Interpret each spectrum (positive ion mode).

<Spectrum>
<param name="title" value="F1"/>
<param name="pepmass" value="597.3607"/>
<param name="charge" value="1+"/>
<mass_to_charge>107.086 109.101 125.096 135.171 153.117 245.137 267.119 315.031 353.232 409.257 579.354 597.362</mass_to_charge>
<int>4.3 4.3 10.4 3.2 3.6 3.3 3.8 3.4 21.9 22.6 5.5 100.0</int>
<ion>"C8H11+" "C8H13+" "C8H13O+" "" "" "C10H22NaO5+" "C12H20NaO5+" "C10H12NaO10+" "C20H33O5+" "" "" "C30H54NaO10+ (precursor)"</ion>
</Spectrum>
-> Ion C30H54NaO10+, likely [M+Na]+ of C30H54O10; structure open. Estimated probability 0.83. It comes off at 4.8 min.

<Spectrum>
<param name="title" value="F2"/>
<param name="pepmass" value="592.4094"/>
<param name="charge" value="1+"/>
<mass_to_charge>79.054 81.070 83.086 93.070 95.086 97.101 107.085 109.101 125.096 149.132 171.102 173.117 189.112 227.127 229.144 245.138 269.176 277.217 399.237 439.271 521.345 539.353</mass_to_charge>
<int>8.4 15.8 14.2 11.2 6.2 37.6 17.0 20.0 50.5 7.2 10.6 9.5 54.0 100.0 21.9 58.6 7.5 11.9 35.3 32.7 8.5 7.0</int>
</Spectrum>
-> Low-mass fragments fit 173.117 C9H17O3+, 171.102 C9H15O3+, 149.132 C11H17+, 125.096 C8H13O+, 109.101 C8H13+, 107.085 C8H11+, 97.101 C7H13+, 95.086 C7H11+, 93.070 C7H9+, 83.086 C6H11+, 81.070 C6H9+, 79.054 C6H7+. No confident formula. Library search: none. It comes off at 4.8 min.

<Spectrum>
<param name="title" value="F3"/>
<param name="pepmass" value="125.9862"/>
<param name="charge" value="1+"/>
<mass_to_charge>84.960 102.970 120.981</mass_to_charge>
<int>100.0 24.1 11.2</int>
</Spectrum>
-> Probably not a sample metabolite as such: calcium adduct ion, CaC3H4NO2+. Estimated probability 0.65. It comes off at 5.0 min.

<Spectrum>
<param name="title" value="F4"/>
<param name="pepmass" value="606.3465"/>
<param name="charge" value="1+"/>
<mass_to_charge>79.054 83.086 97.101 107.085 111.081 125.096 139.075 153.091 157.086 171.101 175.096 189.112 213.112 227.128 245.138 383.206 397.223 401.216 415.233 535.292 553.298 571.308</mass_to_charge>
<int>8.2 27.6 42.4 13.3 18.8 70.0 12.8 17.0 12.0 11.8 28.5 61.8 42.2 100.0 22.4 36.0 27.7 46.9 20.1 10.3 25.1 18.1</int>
<ion>"C6H7+" "C6H11+" "C7H13+" "C8H11+" "C7H11O+" "C8H13O+" "C8H11O2+" "C9H13O2+" "C8H13O3+" "C9H15O3+" "C8H15O4+" "C9H17O4+" "C11H17O4+" "C12H19O4+" "C12H21O5+" "C20H31O7+" "C21H33O7+" "C20H33O8+" "C21H35O8+" "" "C29H45O10+ (2 H2O + NH3 lost)" ""</ion>
</Spectrum>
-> Tentative composition C29H52NO12+. It comes off at 5.1 min.

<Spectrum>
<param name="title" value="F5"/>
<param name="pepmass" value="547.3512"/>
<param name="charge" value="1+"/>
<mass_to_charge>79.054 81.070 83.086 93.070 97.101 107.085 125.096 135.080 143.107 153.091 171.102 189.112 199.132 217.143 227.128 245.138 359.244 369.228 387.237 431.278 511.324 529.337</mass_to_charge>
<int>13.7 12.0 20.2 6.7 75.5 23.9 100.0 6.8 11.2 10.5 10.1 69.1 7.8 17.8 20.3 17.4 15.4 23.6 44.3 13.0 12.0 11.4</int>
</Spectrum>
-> Low-mass fragments fit 171.102 C9H15O3+, 153.091 C9H13O2+, 143.107 C8H15O2+, 125.096 C8H13O+, 107.085 C8H11+, 97.101 C7H13+, 93.070 C7H9+, 83.086 C6H11+, 81.070 C6H9+, 79.054 C6H7+. Formula candidates: C32H48N2NaO4+, score 0.08. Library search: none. It comes off at 5.0 min.

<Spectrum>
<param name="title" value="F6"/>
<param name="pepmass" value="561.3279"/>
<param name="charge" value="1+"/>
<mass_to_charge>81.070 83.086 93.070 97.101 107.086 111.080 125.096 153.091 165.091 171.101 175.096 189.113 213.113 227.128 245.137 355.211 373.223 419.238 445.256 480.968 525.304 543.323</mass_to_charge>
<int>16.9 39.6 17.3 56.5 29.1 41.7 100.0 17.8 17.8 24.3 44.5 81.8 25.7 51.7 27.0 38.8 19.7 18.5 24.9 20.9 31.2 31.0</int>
<ion>"C6H9+" "C6H11+" "C7H9+" "C7H13+" "C8H11+" "C7H11O+" "C8H13O+" "C9H13O2+" "C10H13O2+" "C9H15O3+" "C8H15O4+" "C9H17O4+" "C11H17O4+" "C12H19O4+" "C12H21O5+" "C19H31O6+" "" "" "C26H37O6+" "" "C28H45O9+ (2 H2O lost)" ""</ion>
</Spectrum>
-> Tentative composition C28H49O11+. It comes off at 5.0 min.

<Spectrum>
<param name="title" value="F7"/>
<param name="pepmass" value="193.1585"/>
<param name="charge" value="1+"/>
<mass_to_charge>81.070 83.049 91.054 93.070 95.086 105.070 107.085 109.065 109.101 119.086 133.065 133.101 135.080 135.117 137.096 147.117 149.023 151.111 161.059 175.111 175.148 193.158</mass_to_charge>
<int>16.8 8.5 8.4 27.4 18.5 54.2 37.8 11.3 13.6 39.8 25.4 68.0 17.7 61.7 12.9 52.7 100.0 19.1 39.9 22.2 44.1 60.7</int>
<ion>"C6H9+" "C5H7O+" "C7H7+" "C7H9+" "C7H11+ (C6H10O lost)" "C8H9+ (C5H12O lost)" "C8H11+ (C5H10O lost)" "C7H9O+ (C6H12 lost)" "C8H13+ (C5H8O lost)" "C9H11+ (C4H10O lost)" "" "C10H13+ (C3H8O lost)" "C9H11O+ (C4H10 lost)" "C10H15+ (C3H6O lost)" "C9H13O+ (C4H8 lost)" "C11H15+ (C2H6O lost)" "" "C10H15O+ (C3H6 lost)" "" "" "C13H19+ (H2O lost)" "C13H21O+ (precursor)"</ion>
</Spectrum>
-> Ion formula C13H21O+; adduct and structure open. Estimated probability 1.00. It comes off at 4.7 min.

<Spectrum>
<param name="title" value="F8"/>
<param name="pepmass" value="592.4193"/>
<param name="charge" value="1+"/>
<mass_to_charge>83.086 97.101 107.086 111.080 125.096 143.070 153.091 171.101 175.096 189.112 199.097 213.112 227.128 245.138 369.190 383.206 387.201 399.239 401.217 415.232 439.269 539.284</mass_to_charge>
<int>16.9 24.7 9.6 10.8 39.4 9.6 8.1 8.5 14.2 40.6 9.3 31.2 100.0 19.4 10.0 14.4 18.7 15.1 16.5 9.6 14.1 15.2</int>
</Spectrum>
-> Low-mass fragments fit 171.101 C9H15O3+, 143.070 C7H11O3+, 125.096 C8H13O+, 111.080 C7H11O+, 107.086 C8H11+, 97.101 C7H13+, 83.086 C6H11+. Formula candidates: C34H58NO7+, score 0.25. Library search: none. It comes off at 4.9 min.

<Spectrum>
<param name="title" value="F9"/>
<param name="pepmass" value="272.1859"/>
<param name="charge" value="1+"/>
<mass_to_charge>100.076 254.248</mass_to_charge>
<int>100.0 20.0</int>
<ion>"C5H10NO+" ""</ion>
</Spectrum>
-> Tentative composition C14H26NO4+. Estimated probability 0.56. It comes off at 5.0 min.

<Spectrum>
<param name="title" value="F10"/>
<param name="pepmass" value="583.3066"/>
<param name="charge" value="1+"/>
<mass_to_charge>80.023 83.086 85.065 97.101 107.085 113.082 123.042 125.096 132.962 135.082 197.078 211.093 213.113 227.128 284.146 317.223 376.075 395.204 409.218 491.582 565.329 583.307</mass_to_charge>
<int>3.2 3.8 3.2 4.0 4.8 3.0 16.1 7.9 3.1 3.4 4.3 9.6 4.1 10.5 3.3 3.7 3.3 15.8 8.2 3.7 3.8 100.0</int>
<ion>"" "C6H11+" "C5H9O+" "C7H13+" "C8H11+" "" "C5H8NaO2+" "C8H13O+" "" "" "C8H14NaO4+" "C9H16NaO4+" "" "C12H19O4+" "" "" "" "C19H32NaO7+" "" "" "" "C28H48NaO11+ (precursor)"</ion>
</Spectrum>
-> Tentative composition C28H48NaO11+. Estimated probability 0.51. It comes off at 4.9 min.

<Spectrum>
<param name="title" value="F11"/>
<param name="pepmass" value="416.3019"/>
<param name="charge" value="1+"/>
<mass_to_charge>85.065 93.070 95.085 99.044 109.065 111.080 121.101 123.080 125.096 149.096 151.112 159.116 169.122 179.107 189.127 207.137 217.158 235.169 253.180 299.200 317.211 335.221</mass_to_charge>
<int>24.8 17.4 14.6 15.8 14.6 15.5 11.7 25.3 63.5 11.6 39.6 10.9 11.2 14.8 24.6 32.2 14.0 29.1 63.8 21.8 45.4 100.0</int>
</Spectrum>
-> Low-mass fragments fit 169.122 C10H17O2+, 159.116 C12H15+, 151.112 C10H15O+, 149.096 C10H13O+, 125.096 C8H13O+, 123.080 C8H11O+, 121.101 C9H13+, 111.080 C7H11O+, 109.065 C7H9O+, 99.044 C5H7O2+, 95.085 C7H11+, 93.070 C7H9+, 85.065 C5H9O+. Formula candidates: C22H42NO6+, score 0.33. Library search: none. It comes off at 4.8 min.

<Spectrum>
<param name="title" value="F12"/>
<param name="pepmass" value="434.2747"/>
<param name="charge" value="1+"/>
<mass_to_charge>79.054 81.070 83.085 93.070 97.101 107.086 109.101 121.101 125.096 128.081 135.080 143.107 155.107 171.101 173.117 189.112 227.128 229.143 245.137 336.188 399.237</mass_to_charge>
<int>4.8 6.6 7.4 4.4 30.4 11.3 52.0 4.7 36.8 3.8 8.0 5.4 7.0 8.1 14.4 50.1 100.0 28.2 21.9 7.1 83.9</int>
<ion>"C6H7+" "C6H9+" "C6H11+" "C7H9+" "C7H13+" "C8H11+" "C8H13+" "C9H13+" "C8H13O+" "" "C9H11O+" "C8H15O2+" "C9H15O2+" "C9H15O3+" "C9H17O3+" "C9H17O4+" "C12H19O4+" "C12H21O4+" "C12H21O5+" "" "C21H35O7+ (H2O + NH3 lost)"</ion>
</Spectrum>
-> Ion C21H40NO8+, likely [M+NH4]+ of C21H36O8; structure open. Estimated probability 0.97. It comes off at 4.7 min.

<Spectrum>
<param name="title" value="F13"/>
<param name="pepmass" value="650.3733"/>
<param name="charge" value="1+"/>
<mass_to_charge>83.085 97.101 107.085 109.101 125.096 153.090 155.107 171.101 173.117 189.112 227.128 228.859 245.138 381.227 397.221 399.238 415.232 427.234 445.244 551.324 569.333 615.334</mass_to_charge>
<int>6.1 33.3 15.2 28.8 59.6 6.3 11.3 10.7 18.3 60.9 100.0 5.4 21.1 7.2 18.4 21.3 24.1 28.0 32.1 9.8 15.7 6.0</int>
<ion>"C6H11+" "C7H13+" "C8H11+" "C8H13+" "C8H13O+" "C9H13O2+" "C9H15O2+" "C9H15O3+" "C9H17O3+" "C9H17O4+" "C12H19O4+" "" "C12H21O5+" "C21H33O6+" "C21H33O7+" "C21H35O7+" "C21H35O8+" "C22H35O8+" "C22H37O9+" "" "C30H49O10+ (CH7NO3 lost)" ""</ion>
</Spectrum>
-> Tentative composition C31H56NO13+. It comes off at 5.0 min.

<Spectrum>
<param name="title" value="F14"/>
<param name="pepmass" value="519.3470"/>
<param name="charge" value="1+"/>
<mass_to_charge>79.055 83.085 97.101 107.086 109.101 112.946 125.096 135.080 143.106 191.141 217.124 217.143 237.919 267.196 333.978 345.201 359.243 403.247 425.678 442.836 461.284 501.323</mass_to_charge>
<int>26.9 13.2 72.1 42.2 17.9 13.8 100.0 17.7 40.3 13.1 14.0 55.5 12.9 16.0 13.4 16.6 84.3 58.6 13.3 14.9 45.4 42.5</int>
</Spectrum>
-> Low-mass fragments fit 143.106 C8H15O2+, 135.080 C9H11O+, 125.096 C8H13O+, 109.101 C8H13+, 107.086 C8H11+, 97.101 C7H13+, 83.085 C6H11+, 79.055 C6H7+. No confident formula. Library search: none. It comes off at 4.9 min.

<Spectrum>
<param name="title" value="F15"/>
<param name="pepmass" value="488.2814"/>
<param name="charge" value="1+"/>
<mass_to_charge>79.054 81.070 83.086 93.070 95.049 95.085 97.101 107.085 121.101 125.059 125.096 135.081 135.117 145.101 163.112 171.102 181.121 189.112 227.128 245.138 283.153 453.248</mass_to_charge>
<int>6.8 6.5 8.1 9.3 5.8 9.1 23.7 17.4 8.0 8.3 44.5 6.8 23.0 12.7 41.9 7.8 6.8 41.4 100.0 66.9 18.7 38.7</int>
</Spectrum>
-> Low-mass fragments fit 171.102 C9H15O3+, 163.112 C11H15O+, 145.101 C11H13+, 135.117 C10H15+, 135.081 C9H11O+, 125.096 C8H13O+, 125.059 C7H9O2+, 121.101 C9H13+, 107.085 C8H11+, 97.101 C7H13+, 95.085 C7H11+, 95.049 C6H7O+, 93.070 C7H9+, 83.086 C6H11+, 81.070 C6H9+, 79.054 C6H7+. No confident formula. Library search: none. It comes off at 4.7 min.

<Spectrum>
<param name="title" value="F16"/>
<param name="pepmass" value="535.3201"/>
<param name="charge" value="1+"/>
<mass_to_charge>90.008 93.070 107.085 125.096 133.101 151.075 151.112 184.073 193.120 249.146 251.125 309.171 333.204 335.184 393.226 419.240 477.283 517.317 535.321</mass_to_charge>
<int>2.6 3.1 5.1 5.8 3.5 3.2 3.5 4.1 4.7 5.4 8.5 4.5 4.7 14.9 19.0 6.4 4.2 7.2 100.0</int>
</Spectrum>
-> Low-mass fragments fit 151.112 C10H15O+, 133.101 C10H13+, 125.096 C8H13O+, 107.085 C8H11+, 93.070 C7H9+. No confident formula. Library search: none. It comes off at 4.8 min.

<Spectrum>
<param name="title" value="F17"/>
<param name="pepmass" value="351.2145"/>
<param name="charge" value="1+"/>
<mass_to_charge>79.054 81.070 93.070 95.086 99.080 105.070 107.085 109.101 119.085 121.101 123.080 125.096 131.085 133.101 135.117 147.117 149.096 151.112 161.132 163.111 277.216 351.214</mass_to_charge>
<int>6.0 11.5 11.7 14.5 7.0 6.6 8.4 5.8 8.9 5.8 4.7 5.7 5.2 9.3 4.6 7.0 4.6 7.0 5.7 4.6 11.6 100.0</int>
<ion>"C6H7+" "C6H9+" "C7H9+" "C7H11+" "C6H11O+" "C8H9+" "C8H11+" "C8H13+" "C9H11+" "C9H13+" "C8H11O+" "C8H13O+" "C10H11+" "C10H13+" "C10H15+" "C11H15+" "C10H13O+" "C10H15O+" "C12H17+" "C11H15O+" "C18H29O2+ (C2H2O3 lost)" "C20H31O5+ (precursor)"</ion>
</Spectrum>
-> Tentative composition C20H31O5+. Estimated probability 0.81. It comes off at 4.9 min.

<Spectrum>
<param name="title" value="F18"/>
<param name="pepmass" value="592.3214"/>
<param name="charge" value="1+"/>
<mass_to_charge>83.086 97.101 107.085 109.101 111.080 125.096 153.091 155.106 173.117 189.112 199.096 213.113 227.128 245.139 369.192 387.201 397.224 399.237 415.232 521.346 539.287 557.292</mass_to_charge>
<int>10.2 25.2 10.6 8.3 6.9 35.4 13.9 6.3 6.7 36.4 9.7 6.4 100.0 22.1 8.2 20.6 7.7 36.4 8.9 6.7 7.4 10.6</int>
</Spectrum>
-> Low-mass fragments fit 173.117 C9H17O3+, 125.096 C8H13O+, 111.080 C7H11O+, 109.101 C8H13+, 107.085 C8H11+, 97.101 C7H13+, 83.086 C6H11+. No confident formula. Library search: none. It comes off at 4.9 min.

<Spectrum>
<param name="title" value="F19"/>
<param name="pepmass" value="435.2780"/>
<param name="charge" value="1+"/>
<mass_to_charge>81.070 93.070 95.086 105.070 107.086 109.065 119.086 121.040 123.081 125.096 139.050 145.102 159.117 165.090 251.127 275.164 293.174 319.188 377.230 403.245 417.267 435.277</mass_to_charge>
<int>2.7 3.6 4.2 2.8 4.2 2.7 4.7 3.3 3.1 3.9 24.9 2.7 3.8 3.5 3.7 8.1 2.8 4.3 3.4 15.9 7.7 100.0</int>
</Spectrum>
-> Tentative composition C21H40NO8+. What was isolated is the M+1 isotope of that ion. It comes off at 4.8 min.

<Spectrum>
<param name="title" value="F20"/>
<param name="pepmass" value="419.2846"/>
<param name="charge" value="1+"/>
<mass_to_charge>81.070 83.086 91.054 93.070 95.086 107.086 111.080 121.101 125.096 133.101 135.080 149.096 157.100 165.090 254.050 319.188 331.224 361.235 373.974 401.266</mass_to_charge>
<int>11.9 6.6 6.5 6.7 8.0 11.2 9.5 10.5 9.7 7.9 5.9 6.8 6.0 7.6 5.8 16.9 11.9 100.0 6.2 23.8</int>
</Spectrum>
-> Low-mass fragments fit 149.096 C10H13O+, 133.101 C10H13+, 125.096 C8H13O+, 121.101 C9H13+, 111.080 C7H11O+, 107.086 C8H11+, 95.086 C7H11+, 93.070 C7H9+, 91.054 C7H7+, 83.086 C6H11+, 81.070 C6H9+. No confident formula. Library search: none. It comes off at 4.7 min.

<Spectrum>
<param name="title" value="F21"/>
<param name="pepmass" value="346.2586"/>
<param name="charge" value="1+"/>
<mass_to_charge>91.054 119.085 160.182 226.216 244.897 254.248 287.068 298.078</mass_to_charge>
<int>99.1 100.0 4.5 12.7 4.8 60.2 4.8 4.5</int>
<ion>"C7H7+" "C9H11+" "" "C14H28NO+" "" "C16H32NO+ (C2H4O4 lost)" "" ""</ion>
</Spectrum>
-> Ion formula C18H36NO5+; adduct and structure open. A better scan would help confirm this. Estimated probability 0.98. It comes off at 4.9 min.

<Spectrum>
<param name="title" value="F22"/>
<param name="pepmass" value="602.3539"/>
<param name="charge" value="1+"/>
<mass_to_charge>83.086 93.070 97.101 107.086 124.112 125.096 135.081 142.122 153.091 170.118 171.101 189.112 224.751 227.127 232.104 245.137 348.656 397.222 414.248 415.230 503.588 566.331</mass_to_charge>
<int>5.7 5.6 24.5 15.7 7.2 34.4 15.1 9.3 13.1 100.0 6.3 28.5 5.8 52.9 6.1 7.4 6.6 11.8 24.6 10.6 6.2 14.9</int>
<ion>"C6H11+" "C7H9+" "C7H13+" "C8H11+" "C8H14N+" "C8H13O+" "C9H11O+" "C8H16NO+" "C9H13O2+" "C9H16NO2+" "C9H15O3+" "C9H17O4+" "" "C12H19O4+" "" "C12H21O5+" "" "C21H33O7+" "C21H36NO7+" "" "" "C30H48NO9+ (2 H2O lost)"</ion>
</Spectrum>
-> Tentative composition C30H52NO11+. Estimated probability 0.67. It comes off at 4.9 min.

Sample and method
Study organism: Homo sapiens
Instrument: Q Exactive
Extract: ethanol
Material: surface swab
Setting: house
Dataset: Homechem LCMS data
Repository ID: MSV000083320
